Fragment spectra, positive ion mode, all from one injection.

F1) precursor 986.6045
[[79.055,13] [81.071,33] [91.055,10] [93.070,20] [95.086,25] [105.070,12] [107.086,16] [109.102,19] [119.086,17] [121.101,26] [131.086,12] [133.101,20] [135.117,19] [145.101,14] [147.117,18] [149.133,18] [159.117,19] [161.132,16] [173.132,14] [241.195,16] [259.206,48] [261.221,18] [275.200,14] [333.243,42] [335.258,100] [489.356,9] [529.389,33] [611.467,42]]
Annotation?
Small ions: 173.132 C13H17+, 161.132 C12H17+, 159.117 C12H15+, 149.133 C11H17+, 147.117 C11H15+, 145.101 C11H13+, 135.117 C10H15+, 133.101 C10H13+, 131.086 C10H11+, 121.101 C9H13+, 119.086 C9H11+, 109.102 C8H13+, 107.086 C8H11+, 105.070 C8H9+, 95.086 C7H11+, 93.070 C7H9+, 91.055 C7H7+, 81.071 C6H9+, 79.055 C6H7+. Observed at 491 s.

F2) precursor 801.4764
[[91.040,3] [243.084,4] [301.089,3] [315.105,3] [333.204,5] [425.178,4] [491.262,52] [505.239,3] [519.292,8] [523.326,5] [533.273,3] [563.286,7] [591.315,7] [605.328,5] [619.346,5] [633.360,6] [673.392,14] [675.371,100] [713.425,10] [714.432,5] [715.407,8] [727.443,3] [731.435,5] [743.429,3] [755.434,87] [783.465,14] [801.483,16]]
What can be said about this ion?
Precursor loses H2O to 783.465, C2H6O to 755.434. Observed at 504 s.

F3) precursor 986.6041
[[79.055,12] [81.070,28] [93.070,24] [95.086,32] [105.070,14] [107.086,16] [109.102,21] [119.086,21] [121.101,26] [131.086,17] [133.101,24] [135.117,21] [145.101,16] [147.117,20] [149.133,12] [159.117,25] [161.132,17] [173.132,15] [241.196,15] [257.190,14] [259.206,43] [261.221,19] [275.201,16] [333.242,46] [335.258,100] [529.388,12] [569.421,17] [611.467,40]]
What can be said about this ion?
Small ions: 173.132 C13H17+, 161.132 C12H17+, 159.117 C12H15+, 149.133 C11H17+, 147.117 C11H15+, 145.101 C11H13+, 135.117 C10H15+, 133.101 C10H13+, 131.086 C10H11+, 121.101 C9H13+, 119.086 C9H11+, 109.102 C8H13+, 107.086 C8H11+, 105.070 C8H9+, 95.086 C7H11+, 93.070 C7H9+, 81.070 C6H9+, 79.055 C6H7+. Observed at 495 s.

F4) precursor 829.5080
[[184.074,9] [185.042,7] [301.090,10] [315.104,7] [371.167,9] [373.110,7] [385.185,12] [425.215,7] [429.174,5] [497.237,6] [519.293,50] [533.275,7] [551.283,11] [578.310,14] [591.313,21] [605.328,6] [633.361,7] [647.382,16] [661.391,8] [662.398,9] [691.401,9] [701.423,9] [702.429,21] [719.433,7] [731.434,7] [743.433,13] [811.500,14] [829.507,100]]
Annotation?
Precursor loses H2O to 811.500. Observed at 506 s.

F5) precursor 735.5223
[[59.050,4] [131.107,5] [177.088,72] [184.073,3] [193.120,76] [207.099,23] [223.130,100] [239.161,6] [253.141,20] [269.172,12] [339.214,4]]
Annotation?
Formula candidates: C37H76NaO12+ (96% of fragment height). Small ions: 131.107 C7H15O2+. Observed at 490 s.

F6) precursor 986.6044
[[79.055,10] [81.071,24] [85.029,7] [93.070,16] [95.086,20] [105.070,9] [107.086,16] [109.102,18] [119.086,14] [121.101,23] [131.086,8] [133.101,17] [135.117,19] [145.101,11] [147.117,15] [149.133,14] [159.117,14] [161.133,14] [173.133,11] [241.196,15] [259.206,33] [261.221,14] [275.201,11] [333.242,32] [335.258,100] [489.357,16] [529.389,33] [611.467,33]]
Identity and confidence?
Small ions: 173.133 C13H17+, 161.133 C12H17+, 159.117 C12H15+, 149.133 C11H17+, 147.117 C11H15+, 145.101 C11H13+, 135.117 C10H15+, 133.101 C10H13+, 131.086 C10H11+, 121.101 C9H13+, 119.086 C9H11+, 109.102 C8H13+, 107.086 C8H11+, 105.070 C8H9+, 95.086 C7H11+, 93.070 C7H9+, 85.029 C4H5O2+, 81.071 C6H9+, 79.055 C6H7+. Observed at 488 s.

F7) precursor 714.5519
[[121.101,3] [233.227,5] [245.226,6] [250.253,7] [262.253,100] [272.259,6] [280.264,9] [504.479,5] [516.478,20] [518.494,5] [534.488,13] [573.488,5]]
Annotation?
A weak lead: HexCer 34:2;O3, C40H75NO9, [M+H]+. Observed at 489 s.
Peaks:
233.227 C17H29+
245.226 C18H29+
250.253 C17H32N+
262.253 C18H32N+
272.259 C16H34NO2+
280.264 C18H34NO+
504.479 C33H62NO2+
516.478 C34H62NO2+ loss of C6H14O7
518.494 C34H64NO2+ loss of C6H12O7
534.488 C34H64NO3+ loss of C6H12O6
573.488 C37H65O4+ loss of C3H11NO5

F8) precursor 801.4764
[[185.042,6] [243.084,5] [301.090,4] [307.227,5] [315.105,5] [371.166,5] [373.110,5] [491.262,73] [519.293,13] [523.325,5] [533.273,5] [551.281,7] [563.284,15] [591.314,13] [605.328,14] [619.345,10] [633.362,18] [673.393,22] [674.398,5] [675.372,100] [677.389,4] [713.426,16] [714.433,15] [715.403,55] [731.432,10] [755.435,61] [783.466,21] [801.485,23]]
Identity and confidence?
Precursor loses H2O to 783.466, C2H6O to 755.435. Observed at 502 s.

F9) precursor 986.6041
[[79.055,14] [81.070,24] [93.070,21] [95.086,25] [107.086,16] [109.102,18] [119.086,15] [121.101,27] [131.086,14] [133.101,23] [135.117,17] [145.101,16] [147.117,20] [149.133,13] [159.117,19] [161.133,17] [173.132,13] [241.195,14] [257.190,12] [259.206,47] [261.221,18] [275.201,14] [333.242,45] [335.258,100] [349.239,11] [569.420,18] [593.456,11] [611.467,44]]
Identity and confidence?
Small ions: 173.132 C13H17+, 161.133 C12H17+, 159.117 C12H15+, 149.133 C11H17+, 147.117 C11H15+, 145.101 C11H13+, 135.117 C10H15+, 133.101 C10H13+, 131.086 C10H11+, 121.101 C9H13+, 119.086 C9H11+, 109.102 C8H13+, 107.086 C8H11+, 95.086 C7H11+, 93.070 C7H9+, 81.070 C6H9+, 79.055 C6H7+. Observed at 497 s.

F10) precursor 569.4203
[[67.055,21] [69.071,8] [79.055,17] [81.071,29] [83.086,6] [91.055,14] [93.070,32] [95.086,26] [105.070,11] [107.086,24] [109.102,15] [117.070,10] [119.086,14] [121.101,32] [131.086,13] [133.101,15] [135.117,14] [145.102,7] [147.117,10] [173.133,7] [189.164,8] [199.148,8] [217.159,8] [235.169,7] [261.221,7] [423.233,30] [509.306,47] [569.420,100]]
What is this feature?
The ion is C36H57O5+. This scan alone may not settle the call. Observed at 496 s.
Peaks:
67.055 C5H7+
69.071 C5H9+
79.055 C6H7+
81.071 C6H9+
83.086 C6H11+
91.055 C7H7+
93.070 C7H9+
95.086 C7H11+
105.070 C8H9+
107.086 C8H11+
109.102 C8H13+
117.070 C9H9+
119.086 C9H11+
121.101 C9H13+
131.086 C10H11+
133.101 C10H13+
135.117 C10H15+
145.102 C11H13+
147.117 C11H15+
173.133 C13H17+
189.164 C14H21+
199.148 C15H19+
217.159 C15H21O+
235.169 C15H23O2+
261.221 C18H29O+
569.420 precursor

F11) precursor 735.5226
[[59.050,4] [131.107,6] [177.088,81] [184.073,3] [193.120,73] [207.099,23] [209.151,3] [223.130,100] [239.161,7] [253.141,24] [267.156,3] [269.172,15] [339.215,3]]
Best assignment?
Formula candidates: C37H76NaO12+ (98% of fragment height). Small ions: 131.107 C7H15O2+. Observed at 489 s.

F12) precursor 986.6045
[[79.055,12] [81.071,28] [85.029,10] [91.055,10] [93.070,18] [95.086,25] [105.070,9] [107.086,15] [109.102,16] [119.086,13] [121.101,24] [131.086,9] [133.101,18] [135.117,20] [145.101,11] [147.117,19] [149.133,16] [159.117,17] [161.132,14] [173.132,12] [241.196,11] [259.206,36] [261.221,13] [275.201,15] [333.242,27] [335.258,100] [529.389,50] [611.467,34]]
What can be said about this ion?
Small ions: 173.132 C13H17+, 161.132 C12H17+, 159.117 C12H15+, 149.133 C11H17+, 147.117 C11H15+, 145.101 C11H13+, 135.117 C10H15+, 133.101 C10H13+, 131.086 C10H11+, 121.101 C9H13+, 119.086 C9H11+, 109.102 C8H13+, 107.086 C8H11+, 105.070 C8H9+, 95.086 C7H11+, 93.070 C7H9+, 91.055 C7H7+, 85.029 C4H5O2+, 81.071 C6H9+, 79.055 C6H7+. Observed at 490 s.

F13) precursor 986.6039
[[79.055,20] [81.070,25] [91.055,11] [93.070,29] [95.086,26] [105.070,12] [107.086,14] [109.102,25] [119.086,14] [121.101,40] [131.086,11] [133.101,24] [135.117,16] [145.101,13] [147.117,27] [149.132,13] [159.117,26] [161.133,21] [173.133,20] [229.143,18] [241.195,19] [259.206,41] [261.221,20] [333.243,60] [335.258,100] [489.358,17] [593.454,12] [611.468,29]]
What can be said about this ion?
Small ions: 173.133 C13H17+, 161.133 C12H17+, 159.117 C12H15+, 149.132 C11H17+, 147.117 C11H15+, 145.101 C11H13+, 135.117 C10H15+, 133.101 C10H13+, 131.086 C10H11+, 121.101 C9H13+, 119.086 C9H11+, 109.102 C8H13+, 107.086 C8H11+, 105.070 C8H9+, 95.086 C7H11+, 93.070 C7H9+, 91.055 C7H7+, 81.070 C6H9+, 79.055 C6H7+. Observed at 498 s.

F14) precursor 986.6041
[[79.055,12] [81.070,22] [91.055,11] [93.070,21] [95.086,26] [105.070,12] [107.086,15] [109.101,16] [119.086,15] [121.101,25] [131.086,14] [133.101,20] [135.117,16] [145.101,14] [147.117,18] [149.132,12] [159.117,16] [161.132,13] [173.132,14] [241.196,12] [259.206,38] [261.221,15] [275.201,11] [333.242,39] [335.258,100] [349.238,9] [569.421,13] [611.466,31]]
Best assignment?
Small ions: 173.132 C13H17+, 161.132 C12H17+, 159.117 C12H15+, 149.132 C11H17+, 147.117 C11H15+, 145.101 C11H13+, 135.117 C10H15+, 133.101 C10H13+, 131.086 C10H11+, 121.101 C9H13+, 119.086 C9H11+, 109.101 C8H13+, 107.086 C8H11+, 105.070 C8H9+, 95.086 C7H11+, 93.070 C7H9+, 91.055 C7H7+, 81.070 C6H9+, 79.055 C6H7+. Observed at 493 s.

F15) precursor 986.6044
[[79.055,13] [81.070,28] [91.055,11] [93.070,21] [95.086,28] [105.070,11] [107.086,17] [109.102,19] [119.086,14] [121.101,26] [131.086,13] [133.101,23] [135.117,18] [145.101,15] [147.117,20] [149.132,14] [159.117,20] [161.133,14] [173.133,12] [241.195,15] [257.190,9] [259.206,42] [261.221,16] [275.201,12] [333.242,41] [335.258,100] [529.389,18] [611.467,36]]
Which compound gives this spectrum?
Small ions: 173.133 C13H17+, 161.133 C12H17+, 159.117 C12H15+, 149.132 C11H17+, 147.117 C11H15+, 145.101 C11H13+, 135.117 C10H15+, 133.101 C10H13+, 131.086 C10H11+, 121.101 C9H13+, 119.086 C9H11+, 109.102 C8H13+, 107.086 C8H11+, 105.070 C8H9+, 95.086 C7H11+, 93.070 C7H9+, 91.055 C7H7+, 81.070 C6H9+, 79.055 C6H7+. Observed at 492 s.

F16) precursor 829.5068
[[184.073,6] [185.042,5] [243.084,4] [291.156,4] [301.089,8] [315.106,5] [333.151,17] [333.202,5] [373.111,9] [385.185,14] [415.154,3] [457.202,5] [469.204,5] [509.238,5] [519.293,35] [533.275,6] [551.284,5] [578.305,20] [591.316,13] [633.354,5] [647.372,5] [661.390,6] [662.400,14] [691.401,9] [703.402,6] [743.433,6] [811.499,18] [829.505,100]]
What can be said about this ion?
Tentative composition C42H73N2O14+. This ion alone may not settle the call. Observed at 501 s.
Peaks:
184.073 C9H12O4+•
243.084 C6H15N2O8+
291.156 C12H23N2O6+
301.089 C8H17N2O10+
315.106 C24H13N+•
333.151 C10H25N2O10+
333.202 C15H29N2O6+
373.111 C11H21N2O12+
385.185 C19H29O8+
415.154 C26H23O5+
457.202 C17H33N2O12+
469.204 C18H33N2O12+
509.238 C26H37O10+
578.305 C26H46N2O12+•
591.316 C27H47N2O12+
661.390 C32H57N2O12+ loss of C10H16O2
691.401 C33H59N2O13+ loss of C9H14O
811.499 C42H71N2O13+ loss of H2O
829.505 precursor

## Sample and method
Organism or sample type: Coreopsis lanceolata
Instrument: Orbitrap Fusion
Material: flower
Setting: botanical garden, adult live plants
Project: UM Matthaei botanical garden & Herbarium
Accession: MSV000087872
